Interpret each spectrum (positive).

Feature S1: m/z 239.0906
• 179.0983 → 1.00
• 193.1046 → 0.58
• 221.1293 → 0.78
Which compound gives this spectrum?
Tentative composition C12H15O5+. This scan alone may not settle the call. Much of the strong signal is not assigned to this ion. Observed at 612 s.

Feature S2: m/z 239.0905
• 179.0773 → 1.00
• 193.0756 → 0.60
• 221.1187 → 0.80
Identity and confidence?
Tentative composition C12H15O5+. This scan alone may not settle the call. Much of the strong signal is not assigned to this ion. Observed at 615 s.

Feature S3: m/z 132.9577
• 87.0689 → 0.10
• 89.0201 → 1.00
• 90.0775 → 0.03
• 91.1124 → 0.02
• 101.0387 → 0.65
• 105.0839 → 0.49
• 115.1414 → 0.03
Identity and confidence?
Likely inorganic or metal-containing ion. This scan alone may not settle the call. Observed at 611 s.

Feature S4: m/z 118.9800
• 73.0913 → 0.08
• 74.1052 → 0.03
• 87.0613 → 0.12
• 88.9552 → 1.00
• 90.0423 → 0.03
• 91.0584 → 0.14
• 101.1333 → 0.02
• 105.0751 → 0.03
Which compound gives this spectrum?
Likely inorganic or metal-containing ion. This scan alone may not settle the call. Observed at 611 s.

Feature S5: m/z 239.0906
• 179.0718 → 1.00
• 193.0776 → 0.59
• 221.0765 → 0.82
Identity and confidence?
Tentative composition C12H15O5+. This scan alone may not settle the call. Observed at 610 s.

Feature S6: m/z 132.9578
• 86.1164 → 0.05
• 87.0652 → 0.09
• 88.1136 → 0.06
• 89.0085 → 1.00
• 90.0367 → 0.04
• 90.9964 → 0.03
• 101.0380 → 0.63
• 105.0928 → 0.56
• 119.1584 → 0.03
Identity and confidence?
Likely inorganic or metal-containing ion. This scan alone may not settle the call. Observed at 612 s.

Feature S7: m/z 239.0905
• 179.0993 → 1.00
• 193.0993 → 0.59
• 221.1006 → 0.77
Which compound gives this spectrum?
Tentative composition C12H15O5+. This scan alone may not settle the call. Much of the strong signal is not assigned to this ion. Observed at 611 s.

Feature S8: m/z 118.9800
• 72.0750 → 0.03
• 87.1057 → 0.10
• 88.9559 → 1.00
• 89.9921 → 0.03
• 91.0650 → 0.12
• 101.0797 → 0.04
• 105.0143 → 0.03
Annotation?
Likely inorganic or metal-containing ion. This scan alone may not settle the call. Observed at 613 s.

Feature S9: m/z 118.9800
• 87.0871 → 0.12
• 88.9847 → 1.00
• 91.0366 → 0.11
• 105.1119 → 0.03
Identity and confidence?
Likely inorganic or metal-containing ion. This scan alone may not settle the call. Observed at 610 s.

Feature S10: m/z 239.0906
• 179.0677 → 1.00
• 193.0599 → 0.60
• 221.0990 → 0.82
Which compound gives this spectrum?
Tentative composition C12H15O5+. This scan alone may not settle the call. Much of the strong signal is not assigned to this ion. Observed at 613 s.

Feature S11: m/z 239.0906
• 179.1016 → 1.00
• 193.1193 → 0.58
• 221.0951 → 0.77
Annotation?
Tentative composition C12H15O5+. This scan alone may not settle the call. Much of the strong signal is not assigned to this ion. Observed at 614 s.

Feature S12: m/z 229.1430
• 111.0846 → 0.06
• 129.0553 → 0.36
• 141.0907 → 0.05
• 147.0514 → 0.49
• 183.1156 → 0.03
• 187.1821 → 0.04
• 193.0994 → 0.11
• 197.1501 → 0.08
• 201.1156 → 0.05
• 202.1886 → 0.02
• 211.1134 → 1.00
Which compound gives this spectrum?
Tentative composition C12H21O4+. This scan alone may not settle the call. Much of the strong signal is not assigned to this ion. Observed at 613 s.

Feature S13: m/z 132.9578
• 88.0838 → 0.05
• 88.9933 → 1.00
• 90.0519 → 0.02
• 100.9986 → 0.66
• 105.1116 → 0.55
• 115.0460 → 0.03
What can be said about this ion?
Likely inorganic or metal-containing ion. This scan alone may not settle the call. Observed at 610 s.

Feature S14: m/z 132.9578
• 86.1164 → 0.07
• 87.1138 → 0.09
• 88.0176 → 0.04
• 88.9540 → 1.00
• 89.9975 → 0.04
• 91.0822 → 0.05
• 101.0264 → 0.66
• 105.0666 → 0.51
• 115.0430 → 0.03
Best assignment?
Likely inorganic or metal-containing ion. This scan alone may not settle the call. Observed at 613 s.

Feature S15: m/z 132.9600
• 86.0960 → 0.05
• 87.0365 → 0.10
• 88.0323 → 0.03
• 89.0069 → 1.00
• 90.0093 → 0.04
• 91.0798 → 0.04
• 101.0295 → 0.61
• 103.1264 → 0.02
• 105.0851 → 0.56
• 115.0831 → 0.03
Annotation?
Likely inorganic or metal-containing ion. This scan alone may not settle the call. Observed at 614 s.

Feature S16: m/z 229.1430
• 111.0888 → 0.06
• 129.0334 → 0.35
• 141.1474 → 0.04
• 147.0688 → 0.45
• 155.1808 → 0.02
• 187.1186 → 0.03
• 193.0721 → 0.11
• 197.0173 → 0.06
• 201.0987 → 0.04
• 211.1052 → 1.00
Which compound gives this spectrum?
Composition C12H21O4+; not identified further. This scan alone may not settle the call. Much of the strong signal is not assigned to this ion. Observed at 614 s.

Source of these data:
Source: Homo sapiens
MS platform: LTQ Orbitrap Velos (Thermo Scientific)
Material: maternal plasma
Data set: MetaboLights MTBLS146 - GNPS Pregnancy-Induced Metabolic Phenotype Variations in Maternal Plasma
Keywords: Homo sapiens
